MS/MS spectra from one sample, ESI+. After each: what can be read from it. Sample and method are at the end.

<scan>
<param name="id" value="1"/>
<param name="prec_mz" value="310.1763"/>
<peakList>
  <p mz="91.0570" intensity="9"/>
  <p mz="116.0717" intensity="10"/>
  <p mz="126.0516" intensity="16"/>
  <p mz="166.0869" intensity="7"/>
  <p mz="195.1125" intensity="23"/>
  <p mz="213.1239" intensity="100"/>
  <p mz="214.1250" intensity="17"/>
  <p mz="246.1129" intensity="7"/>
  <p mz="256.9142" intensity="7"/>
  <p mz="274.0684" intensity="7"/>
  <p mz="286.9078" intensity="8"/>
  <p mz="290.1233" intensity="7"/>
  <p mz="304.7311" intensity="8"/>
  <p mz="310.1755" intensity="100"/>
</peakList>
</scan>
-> Best ion formula, uncertain: C15H24N3O4+. May be an in-source fragment. Estimated probability 0.65. Elutes at 32 s.
Assigned peaks: m/z 166.0869 C9H12NO2+ loss of C6H12N2O2; m/z 195.1125 C10H15N2O2+ loss of C5H9NO2; m/z 213.1239 C10H17N2O3+ loss of C5H7NO; m/z 246.1129 C14H16NO3+ loss of CH8N2O; m/z 310.1755 C15H24N3O4+ precursor

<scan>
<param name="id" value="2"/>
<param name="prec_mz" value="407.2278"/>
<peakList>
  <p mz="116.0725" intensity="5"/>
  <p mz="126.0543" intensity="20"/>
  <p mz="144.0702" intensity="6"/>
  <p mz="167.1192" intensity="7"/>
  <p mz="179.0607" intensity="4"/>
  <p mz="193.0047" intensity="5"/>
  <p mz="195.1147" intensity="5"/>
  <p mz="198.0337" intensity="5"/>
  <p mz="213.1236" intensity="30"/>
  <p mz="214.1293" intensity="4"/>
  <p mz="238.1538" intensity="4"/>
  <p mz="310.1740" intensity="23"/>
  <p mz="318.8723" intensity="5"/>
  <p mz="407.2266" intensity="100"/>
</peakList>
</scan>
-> Best ion formula, uncertain: C20H31N4O5+. A better scan would help confirm this. Elutes at 34 s.

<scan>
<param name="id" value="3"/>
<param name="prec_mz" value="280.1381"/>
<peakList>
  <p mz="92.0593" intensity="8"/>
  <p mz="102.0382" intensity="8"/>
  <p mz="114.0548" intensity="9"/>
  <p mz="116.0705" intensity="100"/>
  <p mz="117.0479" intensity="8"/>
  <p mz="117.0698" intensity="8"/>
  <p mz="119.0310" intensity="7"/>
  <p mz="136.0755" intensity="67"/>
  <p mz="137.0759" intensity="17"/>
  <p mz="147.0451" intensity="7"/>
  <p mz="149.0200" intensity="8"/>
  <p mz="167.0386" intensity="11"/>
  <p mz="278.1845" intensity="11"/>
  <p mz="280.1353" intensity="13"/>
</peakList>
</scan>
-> Small ions: 136.0755 C8H10NO+, 117.0698 C9H9+, 116.0705 C5H10NO2+, 114.0548 C5H8NO2+. Formula: undetermined. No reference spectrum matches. Elutes at 41 s.

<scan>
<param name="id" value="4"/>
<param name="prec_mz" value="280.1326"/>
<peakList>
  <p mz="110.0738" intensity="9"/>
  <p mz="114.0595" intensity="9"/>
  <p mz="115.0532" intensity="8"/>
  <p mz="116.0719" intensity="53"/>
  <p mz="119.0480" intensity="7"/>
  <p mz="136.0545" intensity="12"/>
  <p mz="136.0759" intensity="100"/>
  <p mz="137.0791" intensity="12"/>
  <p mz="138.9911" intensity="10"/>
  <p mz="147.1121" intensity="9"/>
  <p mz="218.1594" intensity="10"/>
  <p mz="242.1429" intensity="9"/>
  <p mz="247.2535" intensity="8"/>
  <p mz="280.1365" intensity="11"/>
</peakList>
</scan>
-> Small ions: 147.1121 C6H15N2O2+, 136.0759 C8H10NO+. Formula: undetermined. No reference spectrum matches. Elutes at 43 s.

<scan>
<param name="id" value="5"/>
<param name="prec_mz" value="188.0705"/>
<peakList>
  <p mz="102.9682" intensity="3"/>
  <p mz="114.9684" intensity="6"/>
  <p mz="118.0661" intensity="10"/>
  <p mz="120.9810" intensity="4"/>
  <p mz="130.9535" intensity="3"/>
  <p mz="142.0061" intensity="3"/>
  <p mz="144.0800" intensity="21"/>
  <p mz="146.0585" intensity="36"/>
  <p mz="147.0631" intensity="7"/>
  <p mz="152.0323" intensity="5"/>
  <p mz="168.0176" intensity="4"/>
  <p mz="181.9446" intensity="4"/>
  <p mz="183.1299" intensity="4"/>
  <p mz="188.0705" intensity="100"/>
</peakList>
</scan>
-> Composition C11H10NO2+; not identified further. Elutes at 55 s.

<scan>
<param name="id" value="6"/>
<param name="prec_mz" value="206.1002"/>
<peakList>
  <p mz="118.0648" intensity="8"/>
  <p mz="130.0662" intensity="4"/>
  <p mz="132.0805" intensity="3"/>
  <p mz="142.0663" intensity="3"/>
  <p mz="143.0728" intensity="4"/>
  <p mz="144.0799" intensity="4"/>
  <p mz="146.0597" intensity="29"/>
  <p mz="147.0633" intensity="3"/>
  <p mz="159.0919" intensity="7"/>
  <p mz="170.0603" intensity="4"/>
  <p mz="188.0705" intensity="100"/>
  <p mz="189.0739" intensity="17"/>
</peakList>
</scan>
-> Small ions: 118.0648 C8H8N+. Formula: undetermined. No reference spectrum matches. Elutes at 56 s.

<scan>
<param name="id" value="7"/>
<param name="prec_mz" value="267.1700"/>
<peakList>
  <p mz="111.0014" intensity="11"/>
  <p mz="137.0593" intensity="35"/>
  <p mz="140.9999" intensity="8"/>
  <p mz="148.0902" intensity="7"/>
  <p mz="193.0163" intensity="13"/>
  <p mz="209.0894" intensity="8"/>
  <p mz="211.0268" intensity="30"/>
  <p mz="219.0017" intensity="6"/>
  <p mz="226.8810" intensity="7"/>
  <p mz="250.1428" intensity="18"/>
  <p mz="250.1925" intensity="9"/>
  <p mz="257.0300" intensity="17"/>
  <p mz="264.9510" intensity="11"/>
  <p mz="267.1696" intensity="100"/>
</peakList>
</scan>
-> Best ion formula, uncertain: C14H23N2O3+. Elutes at 58 s.

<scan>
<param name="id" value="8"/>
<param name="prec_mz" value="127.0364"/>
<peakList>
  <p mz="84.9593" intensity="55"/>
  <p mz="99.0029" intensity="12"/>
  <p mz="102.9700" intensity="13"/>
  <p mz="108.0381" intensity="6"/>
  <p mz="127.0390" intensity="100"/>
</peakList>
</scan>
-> Reads as inorganic or metal-containing ion. A better scan would help confirm this. Estimated probability 0.70. Elutes at 63 s.

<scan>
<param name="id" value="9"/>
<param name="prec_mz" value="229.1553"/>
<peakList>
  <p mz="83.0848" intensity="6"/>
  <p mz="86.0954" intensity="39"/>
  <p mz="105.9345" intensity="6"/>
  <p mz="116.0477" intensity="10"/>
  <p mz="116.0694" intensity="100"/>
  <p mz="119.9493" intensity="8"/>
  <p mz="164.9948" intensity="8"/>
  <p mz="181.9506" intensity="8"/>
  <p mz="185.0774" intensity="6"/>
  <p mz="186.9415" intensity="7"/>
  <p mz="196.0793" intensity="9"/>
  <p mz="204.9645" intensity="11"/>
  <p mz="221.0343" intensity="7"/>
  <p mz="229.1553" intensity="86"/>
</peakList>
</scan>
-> Composition C11H21N2O3+; not identified further. A better scan would help confirm this. Elutes at 64 s.

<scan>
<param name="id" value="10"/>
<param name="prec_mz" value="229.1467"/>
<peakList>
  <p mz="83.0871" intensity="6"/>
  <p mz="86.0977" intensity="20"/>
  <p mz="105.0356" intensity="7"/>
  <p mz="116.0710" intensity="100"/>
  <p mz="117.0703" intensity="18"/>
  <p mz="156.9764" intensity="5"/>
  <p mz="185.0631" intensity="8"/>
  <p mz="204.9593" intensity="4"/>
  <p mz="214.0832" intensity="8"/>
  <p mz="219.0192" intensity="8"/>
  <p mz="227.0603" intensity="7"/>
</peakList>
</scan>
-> Formula: undetermined. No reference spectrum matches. Elutes at 68 s.

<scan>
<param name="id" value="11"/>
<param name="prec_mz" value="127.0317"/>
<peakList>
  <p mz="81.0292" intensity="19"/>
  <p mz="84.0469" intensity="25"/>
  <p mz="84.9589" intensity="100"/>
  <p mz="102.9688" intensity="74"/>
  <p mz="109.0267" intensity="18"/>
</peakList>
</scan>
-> Reads as inorganic or metal-containing ion. Estimated probability 0.80. Elutes at 72 s.

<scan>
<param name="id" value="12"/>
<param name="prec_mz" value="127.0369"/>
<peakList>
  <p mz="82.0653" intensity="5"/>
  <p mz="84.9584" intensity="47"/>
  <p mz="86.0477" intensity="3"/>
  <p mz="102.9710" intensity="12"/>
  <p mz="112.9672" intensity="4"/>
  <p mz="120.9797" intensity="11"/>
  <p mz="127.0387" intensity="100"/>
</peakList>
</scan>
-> Reads as inorganic or metal-containing ion. Estimated probability 0.80. Elutes at 84 s.

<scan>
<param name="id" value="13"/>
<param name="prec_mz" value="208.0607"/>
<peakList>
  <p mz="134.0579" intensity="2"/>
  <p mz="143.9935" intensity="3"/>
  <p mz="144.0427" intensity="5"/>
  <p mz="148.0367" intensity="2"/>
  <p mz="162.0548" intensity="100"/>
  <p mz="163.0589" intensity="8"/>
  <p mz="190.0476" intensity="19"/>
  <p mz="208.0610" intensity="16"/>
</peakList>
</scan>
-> Ion C10H10NO4+, likely [M+H]+ of C10H9NO4; structure open. A better scan would help confirm this. Estimated probability 0.92. Elutes at 93 s.
Assigned peaks: m/z 162.0548 C9H8NO2+ loss of CH2O2; m/z 208.0610 C10H10NO4+ precursor

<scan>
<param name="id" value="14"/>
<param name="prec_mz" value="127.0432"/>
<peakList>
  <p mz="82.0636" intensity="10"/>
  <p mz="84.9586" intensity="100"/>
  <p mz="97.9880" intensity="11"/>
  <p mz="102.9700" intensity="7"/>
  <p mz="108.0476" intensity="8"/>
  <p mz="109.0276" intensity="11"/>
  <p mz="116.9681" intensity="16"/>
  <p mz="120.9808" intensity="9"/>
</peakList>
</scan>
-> Reads as inorganic or metal-containing ion. Estimated probability 0.80. Elutes at 96 s.

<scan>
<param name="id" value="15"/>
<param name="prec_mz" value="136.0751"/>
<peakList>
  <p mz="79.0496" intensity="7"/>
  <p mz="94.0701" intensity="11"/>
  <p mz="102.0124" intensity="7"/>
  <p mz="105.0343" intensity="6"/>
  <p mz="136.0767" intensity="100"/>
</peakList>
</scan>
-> Composition C8H10NO+; not identified further. A better scan would help confirm this. Elutes at 103 s.

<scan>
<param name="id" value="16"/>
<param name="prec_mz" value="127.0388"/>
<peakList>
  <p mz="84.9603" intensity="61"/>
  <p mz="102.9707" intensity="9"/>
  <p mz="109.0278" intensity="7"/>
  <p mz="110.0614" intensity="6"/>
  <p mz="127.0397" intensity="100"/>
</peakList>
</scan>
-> Best ion formula, uncertain: C6H7O3+. Elutes at 112 s.

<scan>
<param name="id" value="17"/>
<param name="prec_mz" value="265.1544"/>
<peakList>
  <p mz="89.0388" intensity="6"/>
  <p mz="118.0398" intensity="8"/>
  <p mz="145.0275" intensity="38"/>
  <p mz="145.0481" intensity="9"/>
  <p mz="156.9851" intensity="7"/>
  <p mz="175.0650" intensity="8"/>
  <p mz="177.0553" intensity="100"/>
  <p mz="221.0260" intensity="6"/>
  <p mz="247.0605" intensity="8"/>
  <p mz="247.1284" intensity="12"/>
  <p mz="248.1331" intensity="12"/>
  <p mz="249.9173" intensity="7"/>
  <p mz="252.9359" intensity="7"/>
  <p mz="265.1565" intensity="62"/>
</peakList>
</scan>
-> Small ions: 89.0388 C7H5+. Formula: undetermined. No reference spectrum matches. Elutes at 112 s.

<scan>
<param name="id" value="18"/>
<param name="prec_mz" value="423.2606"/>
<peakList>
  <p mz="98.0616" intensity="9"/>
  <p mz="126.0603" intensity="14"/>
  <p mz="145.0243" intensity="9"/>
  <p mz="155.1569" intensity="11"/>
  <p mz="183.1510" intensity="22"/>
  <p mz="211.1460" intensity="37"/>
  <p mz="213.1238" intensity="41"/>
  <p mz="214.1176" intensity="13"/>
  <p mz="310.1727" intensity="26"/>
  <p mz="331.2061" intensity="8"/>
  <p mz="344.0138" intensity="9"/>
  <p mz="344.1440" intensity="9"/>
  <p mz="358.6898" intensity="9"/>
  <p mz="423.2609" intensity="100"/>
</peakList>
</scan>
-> Best ion formula, uncertain: C21H35N4O5+. Elutes at 114 s.

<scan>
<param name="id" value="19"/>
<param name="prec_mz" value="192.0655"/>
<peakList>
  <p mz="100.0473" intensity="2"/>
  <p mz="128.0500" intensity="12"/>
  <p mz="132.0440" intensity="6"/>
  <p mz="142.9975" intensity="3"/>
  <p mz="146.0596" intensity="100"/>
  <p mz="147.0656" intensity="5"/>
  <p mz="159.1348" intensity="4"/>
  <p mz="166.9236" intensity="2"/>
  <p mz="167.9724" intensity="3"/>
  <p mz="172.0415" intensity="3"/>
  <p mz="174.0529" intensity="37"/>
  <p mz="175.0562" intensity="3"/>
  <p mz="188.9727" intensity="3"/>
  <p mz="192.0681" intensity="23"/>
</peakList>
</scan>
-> Tentatively (2-oxo-2,3-dihydro-1H-indol-3-yl)acetic acid, O=C(O)CC1C(O)=Nc2ccccc21 (C10H9NO3, [M+H]+). A better scan would help confirm this. Estimated probability 0.57. Elutes at 129 s.
Assigned peaks: m/z 128.0500 C9H6N+ loss of CH2O2 + H2O; m/z 132.0440 C8H6NO+ loss of C2H4O2; m/z 146.0596 C9H8NO+ loss of CH2O2
Candidates for C10H9NO3 [M+H]+, with the chance of each: (2-oxo-2,3-dihydro-1H-indol-3-yl)acetic acid, O=C(O)CC1C(O)=Nc2ccccc21 0.57; 5-hydroxyindole-3-acetic acid, O=C(O)Cc1c[nH]c2ccc(O)cc12 0.04; none of these 0.39

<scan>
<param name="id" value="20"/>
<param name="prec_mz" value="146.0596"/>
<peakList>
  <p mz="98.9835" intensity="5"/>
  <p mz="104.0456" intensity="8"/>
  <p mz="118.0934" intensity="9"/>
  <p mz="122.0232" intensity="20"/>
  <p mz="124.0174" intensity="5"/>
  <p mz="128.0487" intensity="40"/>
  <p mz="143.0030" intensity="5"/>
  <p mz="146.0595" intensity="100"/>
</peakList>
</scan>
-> Composition C9H8NO+; not identified further. May be an in-source fragment. Elutes at 131 s.

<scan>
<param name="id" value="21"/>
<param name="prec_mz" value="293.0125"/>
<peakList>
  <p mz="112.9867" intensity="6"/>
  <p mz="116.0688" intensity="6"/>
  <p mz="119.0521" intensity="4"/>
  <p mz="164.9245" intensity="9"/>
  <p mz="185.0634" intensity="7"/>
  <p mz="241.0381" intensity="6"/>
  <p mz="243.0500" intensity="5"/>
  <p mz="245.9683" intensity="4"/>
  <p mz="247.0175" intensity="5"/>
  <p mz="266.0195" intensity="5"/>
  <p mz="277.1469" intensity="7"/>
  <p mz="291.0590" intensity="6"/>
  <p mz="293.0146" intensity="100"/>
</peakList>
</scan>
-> Best ion formula, uncertain: C9H10N4NaO2S2+. A better scan would help confirm this. Elutes at 133 s.

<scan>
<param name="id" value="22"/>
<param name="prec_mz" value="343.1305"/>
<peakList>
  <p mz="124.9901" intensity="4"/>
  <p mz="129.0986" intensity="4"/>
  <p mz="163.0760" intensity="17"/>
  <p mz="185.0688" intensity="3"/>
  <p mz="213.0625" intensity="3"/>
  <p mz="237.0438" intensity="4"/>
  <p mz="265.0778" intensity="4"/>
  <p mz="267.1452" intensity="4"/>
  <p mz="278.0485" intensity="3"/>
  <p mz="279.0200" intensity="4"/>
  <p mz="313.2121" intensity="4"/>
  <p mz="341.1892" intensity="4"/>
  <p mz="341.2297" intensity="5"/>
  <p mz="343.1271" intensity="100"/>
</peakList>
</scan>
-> Best ion formula, uncertain: C18H19N2O5+. A better scan would help confirm this. Elutes at 136 s.

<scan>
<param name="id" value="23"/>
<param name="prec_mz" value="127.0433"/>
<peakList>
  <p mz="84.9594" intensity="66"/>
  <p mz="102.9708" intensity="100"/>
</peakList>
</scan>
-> Reads as inorganic or metal-containing ion. A better scan would help confirm this. Estimated probability 0.78. Elutes at 138 s.

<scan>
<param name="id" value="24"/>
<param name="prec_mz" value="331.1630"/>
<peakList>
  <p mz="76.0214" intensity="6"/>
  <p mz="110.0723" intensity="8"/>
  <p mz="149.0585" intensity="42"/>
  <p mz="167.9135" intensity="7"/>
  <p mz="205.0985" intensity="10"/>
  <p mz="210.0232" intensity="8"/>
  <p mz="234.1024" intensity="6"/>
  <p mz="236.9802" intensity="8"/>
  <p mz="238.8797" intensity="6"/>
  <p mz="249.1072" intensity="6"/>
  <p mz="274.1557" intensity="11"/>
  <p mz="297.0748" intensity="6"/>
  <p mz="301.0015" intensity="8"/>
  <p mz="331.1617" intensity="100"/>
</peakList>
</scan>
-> Best ion formula, uncertain: C16H24N2NaO4+. A better scan would help confirm this. Elutes at 139 s.

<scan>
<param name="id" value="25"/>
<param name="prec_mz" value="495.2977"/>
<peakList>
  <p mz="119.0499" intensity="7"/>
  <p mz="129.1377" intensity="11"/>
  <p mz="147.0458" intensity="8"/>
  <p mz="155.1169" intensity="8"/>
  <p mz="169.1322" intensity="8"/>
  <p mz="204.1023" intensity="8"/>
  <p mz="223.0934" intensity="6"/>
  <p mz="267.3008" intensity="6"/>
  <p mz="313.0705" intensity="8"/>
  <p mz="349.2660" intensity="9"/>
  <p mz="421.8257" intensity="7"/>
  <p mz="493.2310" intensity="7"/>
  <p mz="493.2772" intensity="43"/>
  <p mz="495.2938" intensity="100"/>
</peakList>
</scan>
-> Best ion formula, uncertain: C28H39N4O4+. A better scan would help confirm this. Elutes at 140 s.

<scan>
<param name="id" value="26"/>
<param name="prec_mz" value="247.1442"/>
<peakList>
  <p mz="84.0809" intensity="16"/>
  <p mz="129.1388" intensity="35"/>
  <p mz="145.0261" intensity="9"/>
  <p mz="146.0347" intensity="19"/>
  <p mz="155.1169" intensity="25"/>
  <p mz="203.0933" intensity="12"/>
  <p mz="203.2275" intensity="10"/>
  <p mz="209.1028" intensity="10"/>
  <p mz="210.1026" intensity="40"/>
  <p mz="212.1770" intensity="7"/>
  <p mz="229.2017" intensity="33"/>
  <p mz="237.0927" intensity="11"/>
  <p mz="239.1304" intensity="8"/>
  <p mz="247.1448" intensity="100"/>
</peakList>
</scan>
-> Best ion formula, uncertain: C14H19N2O2+. A better scan would help confirm this. Elutes at 148 s.

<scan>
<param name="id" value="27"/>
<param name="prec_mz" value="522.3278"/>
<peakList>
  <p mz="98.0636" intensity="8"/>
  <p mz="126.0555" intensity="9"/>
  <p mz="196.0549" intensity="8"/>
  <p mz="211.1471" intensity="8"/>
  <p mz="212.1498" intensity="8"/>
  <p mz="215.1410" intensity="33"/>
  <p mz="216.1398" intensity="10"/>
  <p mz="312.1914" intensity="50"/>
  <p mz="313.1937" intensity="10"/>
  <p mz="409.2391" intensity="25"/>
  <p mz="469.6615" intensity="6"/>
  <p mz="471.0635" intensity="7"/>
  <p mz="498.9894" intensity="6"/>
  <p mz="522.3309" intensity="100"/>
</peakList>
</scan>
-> Ion C26H44N5O6+, likely [M+H]+ of C26H43N5O6; structure open. A better scan would help confirm this. Estimated probability 0.93. Elutes at 149 s.
Assigned peaks: m/z 126.0555 C6H8NO2+; m/z 211.1471 C16H19+; m/z 212.1498 C9H18N5O+; m/z 215.1410 C13H17N3+•; m/z 312.1914 C15H26N3O4+; m/z 522.3309 C26H44N5O6+ precursor
Candidates for C26H43N5O6 [M+H]+, with the chance of each: CCC(C)C(N)C(=O)N1CCCC1C(=O)N1CCCC1C(=O)N1CCCC1C(=O)NC(C(=O)O)C(C)C (in silico) 0.08; CC(C)CC(N)C(=O)N1CCCC1C(=O)N1CCCC1C(=O)N1CCCC1C(=O)NC(C(=O)O)C(C)C (in silico) 0.07; none of these 0.85

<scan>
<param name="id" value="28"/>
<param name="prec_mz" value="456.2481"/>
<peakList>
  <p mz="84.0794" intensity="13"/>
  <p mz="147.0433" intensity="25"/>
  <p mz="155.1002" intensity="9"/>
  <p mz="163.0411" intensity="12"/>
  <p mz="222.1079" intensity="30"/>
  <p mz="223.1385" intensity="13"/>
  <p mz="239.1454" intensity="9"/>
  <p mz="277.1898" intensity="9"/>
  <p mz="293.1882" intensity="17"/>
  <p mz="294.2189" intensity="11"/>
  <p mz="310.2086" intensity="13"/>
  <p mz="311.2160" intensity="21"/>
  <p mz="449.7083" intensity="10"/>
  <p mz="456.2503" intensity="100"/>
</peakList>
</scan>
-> Best ion formula, uncertain: C25H34N3O5+. A better scan would help confirm this. Elutes at 150 s.

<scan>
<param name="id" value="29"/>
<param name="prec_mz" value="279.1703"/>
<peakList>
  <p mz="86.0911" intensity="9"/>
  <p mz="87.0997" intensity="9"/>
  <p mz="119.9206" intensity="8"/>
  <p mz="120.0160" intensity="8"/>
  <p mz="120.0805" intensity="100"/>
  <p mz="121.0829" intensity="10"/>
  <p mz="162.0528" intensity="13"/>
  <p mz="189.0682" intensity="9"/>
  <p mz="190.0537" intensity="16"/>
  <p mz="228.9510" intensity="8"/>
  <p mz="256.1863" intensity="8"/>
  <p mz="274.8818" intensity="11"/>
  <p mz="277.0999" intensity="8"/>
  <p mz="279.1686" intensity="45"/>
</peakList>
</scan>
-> Ion C15H23N2O3+, likely [M+H]+ of C15H22N2O3; structure open. Class: Carboxylic acids and derivatives. Estimated probability 0.77. Elutes at 152 s.
Assigned peaks: m/z 120.0805 C8H10N+ loss of C7H13NO3; m/z 279.1686 C15H23N2O3+ precursor

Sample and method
Source: Homo sapiens
Mass spectrometer: impact
Time: day 0
Clinical group: healthy
Material: feces
Extract: ethanol-water (9:1)
Method: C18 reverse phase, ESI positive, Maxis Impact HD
Project: Malawi Legume Study
Keywords: Stool, metabolomics
Accession: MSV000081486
